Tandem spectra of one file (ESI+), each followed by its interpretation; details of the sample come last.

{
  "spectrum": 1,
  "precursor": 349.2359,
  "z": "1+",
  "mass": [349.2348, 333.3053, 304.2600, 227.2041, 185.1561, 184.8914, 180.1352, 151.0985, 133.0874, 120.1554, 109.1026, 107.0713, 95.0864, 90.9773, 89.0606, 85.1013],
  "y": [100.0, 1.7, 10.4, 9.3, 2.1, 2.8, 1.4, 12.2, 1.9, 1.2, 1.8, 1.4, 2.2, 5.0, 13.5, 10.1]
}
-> Tentative composition C19H34NaO4+. Another ion of the same compound would help confirm this. tR 5.4 min.

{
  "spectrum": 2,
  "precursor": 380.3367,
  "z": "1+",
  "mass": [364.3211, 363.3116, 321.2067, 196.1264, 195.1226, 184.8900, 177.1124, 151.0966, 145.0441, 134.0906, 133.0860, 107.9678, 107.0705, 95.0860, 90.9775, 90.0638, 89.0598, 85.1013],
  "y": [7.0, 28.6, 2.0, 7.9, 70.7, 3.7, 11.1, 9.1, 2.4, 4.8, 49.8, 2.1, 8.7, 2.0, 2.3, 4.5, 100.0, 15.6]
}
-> Tentatively 3,6,9,12-Tetraoxatetracosan-1-ol, CCCCCCCCCCCCOCCOCCOCCOCCO or a related isomer (C20H42O5, [M+NH4]+). Class: Organooxygen compounds. Estimated probability 0.68. tR 5.5 min.
Chance of each structure for C20H42O5 [M+NH4]+: 3,6,9,12-Tetraoxatetracosan-1-ol, CCCCCCCCCCCCOCCOCCOCCOCCO 68%; 2-[2-[2-(2-dodecan-2-yloxyethoxy)ethoxy]ethoxy]ethanol, CCCCCCCCCCC(C)OCCOCCOCCOCCO 9%; 2-[2-[2-(2-dodecan-3-yloxyethoxy)ethoxy]ethoxy]ethanol, CCCCCCCCCC(CC)OCCOCCOCCOCCO 6%; not listed 17%
Annotated peaks: m/z 363.3116 C20H43O5+ (loss of NH3); m/z 195.1226 C8H19O5+; m/z 151.0966 C6H15O4+; m/z 107.0705 C4H11O3+; m/z 85.1013 C6H13+

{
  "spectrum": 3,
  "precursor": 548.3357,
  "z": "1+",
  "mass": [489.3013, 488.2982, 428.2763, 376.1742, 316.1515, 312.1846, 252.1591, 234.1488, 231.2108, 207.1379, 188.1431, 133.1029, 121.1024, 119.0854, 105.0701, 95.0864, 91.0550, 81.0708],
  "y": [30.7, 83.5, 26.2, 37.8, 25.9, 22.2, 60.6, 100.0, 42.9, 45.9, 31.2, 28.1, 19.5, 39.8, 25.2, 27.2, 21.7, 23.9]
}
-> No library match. No formula scored well. tR 5.5 min.

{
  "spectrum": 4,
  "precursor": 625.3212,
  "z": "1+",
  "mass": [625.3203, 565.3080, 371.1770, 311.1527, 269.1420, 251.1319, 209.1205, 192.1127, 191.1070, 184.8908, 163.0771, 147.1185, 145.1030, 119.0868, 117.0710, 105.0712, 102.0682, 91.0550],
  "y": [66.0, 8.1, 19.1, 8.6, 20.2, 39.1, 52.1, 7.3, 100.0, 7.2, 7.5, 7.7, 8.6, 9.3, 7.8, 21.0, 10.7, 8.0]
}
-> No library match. No formula scored well. tR 5.4 min.

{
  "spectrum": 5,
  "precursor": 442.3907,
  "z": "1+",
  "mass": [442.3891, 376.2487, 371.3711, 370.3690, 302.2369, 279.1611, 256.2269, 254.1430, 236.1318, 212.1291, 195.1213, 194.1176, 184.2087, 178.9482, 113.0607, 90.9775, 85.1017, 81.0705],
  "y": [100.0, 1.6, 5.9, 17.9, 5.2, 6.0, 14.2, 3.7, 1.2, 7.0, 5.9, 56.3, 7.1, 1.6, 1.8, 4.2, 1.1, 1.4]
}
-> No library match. Formula candidates: C26H52NO4+, score 0.77. The first would be C26H51NO4 as [M+H]+. Under C26H52NO4+: peaks explained: 370.3690 C23H48NO2+, 256.2269 C15H30NO2+, 212.1291 C11H18NO3+, 194.1176 C11H16NO2+. tR 5.4 min.

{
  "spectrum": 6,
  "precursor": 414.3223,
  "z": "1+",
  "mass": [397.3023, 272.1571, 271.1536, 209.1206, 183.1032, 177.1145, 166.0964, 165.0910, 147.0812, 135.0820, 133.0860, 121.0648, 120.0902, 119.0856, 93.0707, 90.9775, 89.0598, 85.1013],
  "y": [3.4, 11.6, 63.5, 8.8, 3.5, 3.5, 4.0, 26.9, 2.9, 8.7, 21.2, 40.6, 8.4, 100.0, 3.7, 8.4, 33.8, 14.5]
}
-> Tentatively nonoxynol 4, CCCCCCCCCc1ccc(OCCOCCOCCOCCO)cc1 or a related isomer (C23H40O5, [M+NH4]+). Estimated probability 0.50. tR 5.4 min.
Chance of each structure for C23H40O5 [M+NH4]+: nonoxynol 4, CCCCCCCCCc1ccc(OCCOCCOCCOCCO)cc1 8%; CCCCCCC(C)(C)c1ccc(OCCOCCOCCOCCO)cc1 5%; not listed 87%
Annotated peaks: m/z 271.1536 C14H23O5+; m/z 165.0910 C10H13O2+; m/z 121.0648 C8H9O+; m/z 119.0856 C9H11+; m/z 85.1013 C6H13+

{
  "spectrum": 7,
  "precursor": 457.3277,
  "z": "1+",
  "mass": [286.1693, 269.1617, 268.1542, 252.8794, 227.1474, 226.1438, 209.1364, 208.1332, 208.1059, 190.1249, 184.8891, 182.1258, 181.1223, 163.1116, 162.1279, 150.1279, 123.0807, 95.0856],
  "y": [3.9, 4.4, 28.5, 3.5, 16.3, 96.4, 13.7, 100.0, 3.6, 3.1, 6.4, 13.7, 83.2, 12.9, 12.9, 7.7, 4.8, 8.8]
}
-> Tentative composition C24H45N2O6+. Estimated probability 0.62. tR 5.5 min.
Annotated peaks: m/z 268.1542 C14H22NO4+; m/z 226.1438 C12H20NO3+; m/z 208.1332 C12H18NO2+; m/z 181.1223 C11H17O2+; m/z 163.1116 C11H15O+; m/z 162.1279 C11H16N+; m/z 150.1279 C10H16N+; m/z 123.0807 C8H11O+; m/z 95.0856 C7H11+

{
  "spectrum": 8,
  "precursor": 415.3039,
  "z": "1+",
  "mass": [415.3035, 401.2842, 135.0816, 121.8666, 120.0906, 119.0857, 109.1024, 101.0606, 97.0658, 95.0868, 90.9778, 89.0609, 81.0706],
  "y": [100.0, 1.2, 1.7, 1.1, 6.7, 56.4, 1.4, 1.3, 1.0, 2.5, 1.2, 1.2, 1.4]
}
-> Tentatively 2-[2-[2-[2-(2-undecoxyethoxy)ethoxy]ethoxy]ethoxy]ethanol, CCCCCCCCCCCOCCOCCOCCOCCOCCO or a related isomer (C21H44O6, [M+Na]+). Class: Organooxygen compounds. Another ion of the same compound would help confirm this. Estimated probability 0.60. tR 5.4 min.
Annotated peaks: m/z 415.3035 C21H44NaO6+ (precursor); m/z 119.0857 C9H11+

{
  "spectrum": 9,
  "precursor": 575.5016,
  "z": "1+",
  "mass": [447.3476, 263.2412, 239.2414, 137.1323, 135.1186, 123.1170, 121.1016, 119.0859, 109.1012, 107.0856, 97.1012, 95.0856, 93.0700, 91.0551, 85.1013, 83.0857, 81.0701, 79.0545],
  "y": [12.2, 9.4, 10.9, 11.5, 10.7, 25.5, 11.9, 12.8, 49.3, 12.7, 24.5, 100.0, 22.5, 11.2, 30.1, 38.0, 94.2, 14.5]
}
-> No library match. Formula candidates: C37H67O4+, score 0.43. tR 5.5 min.

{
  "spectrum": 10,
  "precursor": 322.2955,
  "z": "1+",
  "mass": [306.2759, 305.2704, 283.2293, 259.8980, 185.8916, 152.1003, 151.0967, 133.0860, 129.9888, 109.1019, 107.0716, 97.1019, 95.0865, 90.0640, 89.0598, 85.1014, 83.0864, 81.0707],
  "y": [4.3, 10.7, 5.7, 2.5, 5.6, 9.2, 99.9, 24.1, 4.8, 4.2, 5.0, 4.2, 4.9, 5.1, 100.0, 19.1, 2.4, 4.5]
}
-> Tentatively 2-[2-(2-undecoxyethoxy)ethoxy]ethanol, CCCCCCCCCCCOCCOCCOCCO or a related isomer (C17H36O4, [M+NH4]+). Class: Organooxygen compounds. Estimated probability 0.67. tR 5.4 min.
Chance of each structure for C17H36O4 [M+NH4]+: 2-[2-(2-undecoxyethoxy)ethoxy]ethanol, CCCCCCCCCCCOCCOCCOCCO 67%; 2-[2-[2-(9-methyldecoxy)ethoxy]ethoxy]ethanol, CC(C)CCCCCCCCOCCOCCOCCO 7%; not listed 26%
Annotated peaks: m/z 305.2704 C17H37O4+ (loss of NH3); m/z 151.0967 C6H15O4+; m/z 109.1019 C8H13+; m/z 97.1019 C7H13+; m/z 95.0865 C7H11+; m/z 85.1014 C6H13+; m/z 81.0707 C6H9+

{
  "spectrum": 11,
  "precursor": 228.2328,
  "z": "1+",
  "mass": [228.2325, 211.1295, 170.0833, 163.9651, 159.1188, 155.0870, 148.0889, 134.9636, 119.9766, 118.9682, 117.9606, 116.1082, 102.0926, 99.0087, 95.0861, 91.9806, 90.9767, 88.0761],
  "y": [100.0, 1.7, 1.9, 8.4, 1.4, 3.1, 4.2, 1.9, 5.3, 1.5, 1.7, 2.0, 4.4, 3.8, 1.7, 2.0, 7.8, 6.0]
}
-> Likely formula C14H29NO ([M+H]+, ion C14H30NO+). tR 5.4 min.

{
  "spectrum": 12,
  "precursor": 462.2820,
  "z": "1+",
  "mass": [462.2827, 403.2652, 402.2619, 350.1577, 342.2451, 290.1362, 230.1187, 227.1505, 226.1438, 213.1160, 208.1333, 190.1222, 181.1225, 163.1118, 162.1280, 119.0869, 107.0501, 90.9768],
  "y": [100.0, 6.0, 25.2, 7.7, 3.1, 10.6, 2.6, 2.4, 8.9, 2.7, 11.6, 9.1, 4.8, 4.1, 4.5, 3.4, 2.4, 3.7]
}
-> Likely formula C24H41NO6 ([M+Na]+, ion C24H41NNaO6+). A better scan would help confirm this. Estimated probability 0.76. tR 5.5 min.
Annotated peaks: m/z 462.2827 C24H41NNaO6+ (precursor); m/z 402.2619 C22H37NNaO4+ (loss of C2H4O2); m/z 350.1577 C16H25NNaO6+; m/z 342.2451 C22H32NO2+; m/z 290.1362 C14H21NNaO4+; m/z 230.1187 C14H16NO2+; m/z 226.1438 C12H20NO3+; m/z 213.1160 C14H15NO+•; m/z 208.1333 C12H18NO2+; m/z 190.1222 C12H16NO+; m/z 181.1225 C11H17O2+; m/z 163.1118 C11H15O+; m/z 162.1280 C11H16N+; m/z 107.0501 C7H7O+

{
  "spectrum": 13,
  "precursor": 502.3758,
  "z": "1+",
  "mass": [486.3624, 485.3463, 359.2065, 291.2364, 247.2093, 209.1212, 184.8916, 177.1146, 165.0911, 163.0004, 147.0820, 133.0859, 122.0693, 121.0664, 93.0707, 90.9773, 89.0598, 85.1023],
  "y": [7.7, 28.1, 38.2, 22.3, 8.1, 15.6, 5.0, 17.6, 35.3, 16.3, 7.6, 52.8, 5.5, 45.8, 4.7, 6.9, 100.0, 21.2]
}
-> Tentatively CCCCCCCCCc1ccc(OCCOCCOCCOCCOCCOCCO)cc1 or a related isomer (C27H48O7, [M+NH4]+). Class: Benzene and substituted derivatives. Estimated probability 0.51. tR 5.4 min.
Chance of each structure for C27H48O7 [M+NH4]+: CCCCCCC(C)(C)c1ccc(OCCOCCOCCOCCOCCOCCO)cc1 21%; CCCCCCCCCc1ccc(OCCOCCOCCOCCOCCOCCO)cc1 14%; not listed 65%
Annotated peaks: m/z 485.3463 C27H49O7+ (loss of NH3); m/z 359.2065 C18H31O7+; m/z 209.1212 C15H15N+•; m/z 165.0911 C10H13O2+; m/z 93.0707 C7H9+; m/z 85.1023 C6H13+

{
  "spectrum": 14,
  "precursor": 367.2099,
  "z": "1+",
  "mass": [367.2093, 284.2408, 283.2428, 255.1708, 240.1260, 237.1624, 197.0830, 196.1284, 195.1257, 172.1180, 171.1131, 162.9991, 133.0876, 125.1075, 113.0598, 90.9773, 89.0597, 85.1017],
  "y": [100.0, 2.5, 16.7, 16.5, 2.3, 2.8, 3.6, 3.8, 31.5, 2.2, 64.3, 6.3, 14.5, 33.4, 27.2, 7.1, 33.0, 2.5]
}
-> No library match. No formula scored well. tR 5.3 min.

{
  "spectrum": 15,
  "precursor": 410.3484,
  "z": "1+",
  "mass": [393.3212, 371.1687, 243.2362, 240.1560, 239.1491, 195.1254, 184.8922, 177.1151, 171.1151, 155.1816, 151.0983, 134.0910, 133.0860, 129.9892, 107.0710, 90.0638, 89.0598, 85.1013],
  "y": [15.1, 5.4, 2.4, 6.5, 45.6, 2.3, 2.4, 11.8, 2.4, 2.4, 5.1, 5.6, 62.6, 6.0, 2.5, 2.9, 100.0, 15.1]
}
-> Tentatively 2-[2-[2-[2-(2-undecoxyethoxy)ethoxy]ethoxy]ethoxy]ethanol, CCCCCCCCCCCOCCOCCOCCOCCOCCO or a related isomer (C21H44O6, [M+NH4]+). Class: Organooxygen compounds. Estimated probability 0.65. tR 5.4 min.
Chance of each structure for C21H44O6 [M+NH4]+: 2-[2-[2-[2-(2-undecoxyethoxy)ethoxy]ethoxy]ethoxy]ethanol, CCCCCCCCCCCOCCOCCOCCOCCOCCO 65%; CC(C)CCCCCCCCOCCOCCOCCOCCOCCO 5%; not listed 30%
Annotated peaks: m/z 393.3212 C21H45O6+ (loss of NH3); m/z 239.1491 C10H23O6+; m/z 85.1013 C6H13+

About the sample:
Species: Zea mays with Bacillus subtilis
MS platform: Q-Exactive
Preparation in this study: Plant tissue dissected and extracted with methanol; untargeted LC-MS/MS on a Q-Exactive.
Extract: methanol
Treatment: Bacillus subtilis inoculation
Material: corn plant tissue
Title: Corn-Bacillus Interaction V
